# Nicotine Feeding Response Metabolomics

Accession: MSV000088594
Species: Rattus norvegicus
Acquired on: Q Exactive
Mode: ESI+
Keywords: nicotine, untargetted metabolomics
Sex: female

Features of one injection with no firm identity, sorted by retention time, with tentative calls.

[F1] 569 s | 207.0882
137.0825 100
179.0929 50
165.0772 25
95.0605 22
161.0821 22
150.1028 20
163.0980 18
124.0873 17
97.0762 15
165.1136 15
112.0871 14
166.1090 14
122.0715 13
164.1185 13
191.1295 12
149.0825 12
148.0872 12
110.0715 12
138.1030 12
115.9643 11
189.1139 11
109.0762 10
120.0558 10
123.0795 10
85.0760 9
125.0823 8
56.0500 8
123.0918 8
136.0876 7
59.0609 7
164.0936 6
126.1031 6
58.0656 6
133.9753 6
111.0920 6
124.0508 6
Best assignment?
Ion formula probably C9H11N4O2+. A better scan would help confirm this.
Peak assignments: 56.0500: C3H6N+ (C6H5N3O2 lost); 58.0656: C3H8N+ (C6H3N3O2 lost); 59.0609: C2H7N2+ (C7H4N2O2 lost); 95.0605: C5H7N2+ (C4H4N2O2 lost); 97.0762: C5H9N2+ (C4H2N2O2 lost); 109.0762: C6H9N2+ (C3H2N2O2 lost); 110.0715: C5H8N3+ (C4H3NO2 lost); 111.0920: C6H11N2+ (C3N2O2 lost); 120.0558: C6H6N3+ (C3H5NO2 lost); 122.0715: C6H8N3+ (C3H3NO2 lost); 123.0918: C7H11N2+ (C2N2O2 lost); 124.0508: C5H6N3O+ (C4H5NO lost); 124.0873: C6H10N3+ (C3HNO2 lost); 125.0823: C5H9N4+ (C4H2O2 lost); 136.0876: C7H10N3+ (C2HNO2 lost); 137.0825: C6H9N4+ (C3H2O2 lost); 148.0872: C8H10N3+ (CHNO2 lost); 149.0825: C7H9N4+ (C2H2O2 lost); 161.0821: C8H9N4+ (CH2O2 lost); 163.0980: C8H11N4+ (CO2 lost); 165.0772: C7H9N4O+ (C2H2O lost); 179.0929: C8H11N4O+ (CO lost)

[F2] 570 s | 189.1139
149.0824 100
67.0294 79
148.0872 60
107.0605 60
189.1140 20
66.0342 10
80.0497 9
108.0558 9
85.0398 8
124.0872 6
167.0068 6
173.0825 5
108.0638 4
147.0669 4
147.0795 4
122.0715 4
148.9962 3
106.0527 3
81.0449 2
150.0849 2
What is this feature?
Ion formula probably C10H13N4+.
Peak assignments: 66.0342: C4H4N+ (C6H9N3 lost); 67.0294: C3H3N2+ (C7H10N2 lost); 80.0497: C5H6N+ (C5H7N3 lost); 107.0605: C6H7N2+ (C4H6N2 lost); 108.0558: C5H6N3+ (C5H7N lost); 124.0872: C6H10N3+ (C4H3N lost); 147.0669: C7H7N4+ (C3H6 lost); 148.0872: C8H10N3+ (C2H3N lost); 149.0824: C7H9N4+ (C3H4 lost); 173.0825: C9H9N4+ (CH4 lost); 189.1140: C10H13N4+ precursor

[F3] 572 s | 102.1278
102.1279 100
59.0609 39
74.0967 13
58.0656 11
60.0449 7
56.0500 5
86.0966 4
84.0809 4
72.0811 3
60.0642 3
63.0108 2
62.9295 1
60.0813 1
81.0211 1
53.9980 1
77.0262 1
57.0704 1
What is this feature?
Composition C6H16N+; not identified further.

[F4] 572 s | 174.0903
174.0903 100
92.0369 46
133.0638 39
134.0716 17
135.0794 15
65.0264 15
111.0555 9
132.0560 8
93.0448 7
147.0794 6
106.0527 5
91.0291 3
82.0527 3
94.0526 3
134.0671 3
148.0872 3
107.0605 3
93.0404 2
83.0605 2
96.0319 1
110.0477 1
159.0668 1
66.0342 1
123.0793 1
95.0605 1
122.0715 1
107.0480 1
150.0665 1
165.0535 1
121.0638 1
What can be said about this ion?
Neutral losses: HCN to 147.0794. Fragments with one fitting formula: 134.0716 C7H8N3+, 132.0560 C7H6N3+, 107.0605 C6H7N2+. No confident formula. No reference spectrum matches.

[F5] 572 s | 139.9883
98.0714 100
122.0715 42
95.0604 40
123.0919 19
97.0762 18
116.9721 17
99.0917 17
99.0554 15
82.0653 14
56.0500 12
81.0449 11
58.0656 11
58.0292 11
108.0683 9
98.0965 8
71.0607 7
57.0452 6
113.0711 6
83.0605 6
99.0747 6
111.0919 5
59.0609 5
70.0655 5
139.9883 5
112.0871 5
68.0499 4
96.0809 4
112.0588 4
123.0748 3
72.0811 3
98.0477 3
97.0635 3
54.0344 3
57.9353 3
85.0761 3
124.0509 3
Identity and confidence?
Reads as inorganic or metal-containing ion. A better scan would help confirm this.

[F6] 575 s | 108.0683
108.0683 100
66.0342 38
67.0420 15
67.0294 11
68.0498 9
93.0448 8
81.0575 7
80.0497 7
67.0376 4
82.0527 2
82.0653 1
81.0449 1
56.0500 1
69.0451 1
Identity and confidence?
Neutral losses: HCN to 81.0575. Fragments with one fitting formula: 93.0448 C5H5N2+, 80.0497 C5H6N+, 68.0498 C4H6N+, 67.0294 C3H3N2+, 66.0342 C4H4N+. No confident formula. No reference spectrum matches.

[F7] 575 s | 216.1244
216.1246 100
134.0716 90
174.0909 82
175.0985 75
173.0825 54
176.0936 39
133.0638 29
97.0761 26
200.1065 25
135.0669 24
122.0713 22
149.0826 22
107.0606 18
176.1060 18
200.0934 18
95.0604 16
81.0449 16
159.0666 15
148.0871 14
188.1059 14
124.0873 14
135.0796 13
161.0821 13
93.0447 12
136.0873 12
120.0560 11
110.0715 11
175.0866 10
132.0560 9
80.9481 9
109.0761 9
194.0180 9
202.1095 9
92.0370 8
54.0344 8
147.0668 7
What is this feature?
Composition C11H14N5+; not identified further. A better scan would help confirm this.
Peak assignments: 54.0344: C3H4N+ (C8H10N4 lost); 81.0449: C4H5N2+ (C7H9N3 lost); 93.0447: C5H5N2+ (C6H9N3 lost); 95.0604: C5H7N2+ (C6H7N3 lost); 97.0761: C5H9N2+ (C6H5N3 lost); 107.0606: C6H7N2+ (C5H7N3 lost); 109.0761: C6H9N2+ (C5H5N3 lost); 110.0715: C5H8N3+ (C6H6N2 lost); 120.0560: C6H6N3+ (C5H8N2 lost); 122.0713: C6H8N3+ (C5H6N2 lost); 124.0873: C6H10N3+ (C5H4N2 lost); 132.0560: C7H6N3+ (C4H8N2 lost); 133.0638: C7H7N3+•; 134.0716: C7H8N3+ (C4H6N2 lost); 135.0669: C6H7N4+ (C5H7N lost); 135.0796: C7H9N3+•; 136.0873: C7H10N3+ (C4H4N2 lost); 147.0668: C7H7N4+ (C4H7N lost); 148.0871: C8H10N3+ (C3H4N2 lost); 149.0826: C7H9N4+ (C4H5N lost); 159.0666: C8H7N4+ (C3H7N lost); 161.0821: C8H9N4+ (C3H5N lost); 173.0825: C9H9N4+ (C2H5N lost); 174.0909: C9H10N4+•; 175.0985: C9H11N4+ (C2H3N lost); 176.0936: C8H10N5+ (C3H4 lost); 176.1060: C9H12N4+•; 188.1059: C10H12N4+•; 200.0934: C10H10N5+ (CH4 lost); 200.1065: C11H12N4+•; 202.1095: C10H12N5+ (CH2 lost); 216.1246: C11H14N5+ precursor

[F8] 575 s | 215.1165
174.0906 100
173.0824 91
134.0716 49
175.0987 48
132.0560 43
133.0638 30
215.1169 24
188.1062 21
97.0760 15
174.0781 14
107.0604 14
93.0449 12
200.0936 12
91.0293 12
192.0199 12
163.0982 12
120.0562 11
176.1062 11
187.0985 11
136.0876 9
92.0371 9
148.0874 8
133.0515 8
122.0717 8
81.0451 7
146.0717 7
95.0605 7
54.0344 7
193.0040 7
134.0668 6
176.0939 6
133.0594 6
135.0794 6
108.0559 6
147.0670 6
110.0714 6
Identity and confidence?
Neutral losses: HCN to 188.1062. Fragments with one fitting formula: 173.0824 C9H9N4+, 163.0982 C8H11N4+, 148.0874 C8H10N3+, 147.0670 C7H7N4+, 146.0717 C8H8N3+, 107.0604 C6H7N2+, 97.0760 C5H9N2+, 95.0605 C5H7N2+, 93.0449 C5H5N2+, 91.0293 C5H3N2+, 81.0451 C4H5N2+, 54.0344 C3H4N+. No confident formula. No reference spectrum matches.
